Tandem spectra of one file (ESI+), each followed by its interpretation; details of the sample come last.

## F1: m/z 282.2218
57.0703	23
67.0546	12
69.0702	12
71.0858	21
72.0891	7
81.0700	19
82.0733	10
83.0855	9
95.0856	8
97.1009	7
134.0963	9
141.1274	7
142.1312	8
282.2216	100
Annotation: Best ion formula, uncertain: C20H28N+. Retention 8.2 min.
Annotated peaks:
57.0703 C4H9+
67.0546 C5H7+
69.0702 C5H9+
71.0858 C5H11+
81.0700 C6H9+
83.0855 C6H11+
95.0856 C7H11+
97.1009 C7H13+
134.0963 C9H12N+
282.2216 C20H28N+ precursor

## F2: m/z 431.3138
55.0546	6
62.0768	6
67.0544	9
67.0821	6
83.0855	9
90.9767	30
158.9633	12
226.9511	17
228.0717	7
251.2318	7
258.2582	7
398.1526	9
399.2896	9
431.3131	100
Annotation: Low-mass fragments fit 83.0855 C6H11+, 67.0544 C5H7+, 55.0546 C4H7+. Formula: undetermined. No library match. Retention 8.2 min.

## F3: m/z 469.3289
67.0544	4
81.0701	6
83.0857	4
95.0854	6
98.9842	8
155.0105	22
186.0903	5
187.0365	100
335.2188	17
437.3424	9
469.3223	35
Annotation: Best ion formula, uncertain: C28H46NaO4+. This ion alone may not settle the call. Retention 8.3 min.
Annotated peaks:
67.0544 C5H7+
81.0701 C6H9+
83.0857 C6H11+
95.0854 C7H11+
187.0365 C9H8NaO3+
335.2188 C18H32NaO4+

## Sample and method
Source given for the study: environmental samples
Mass spectrometer: Q Exactive
Study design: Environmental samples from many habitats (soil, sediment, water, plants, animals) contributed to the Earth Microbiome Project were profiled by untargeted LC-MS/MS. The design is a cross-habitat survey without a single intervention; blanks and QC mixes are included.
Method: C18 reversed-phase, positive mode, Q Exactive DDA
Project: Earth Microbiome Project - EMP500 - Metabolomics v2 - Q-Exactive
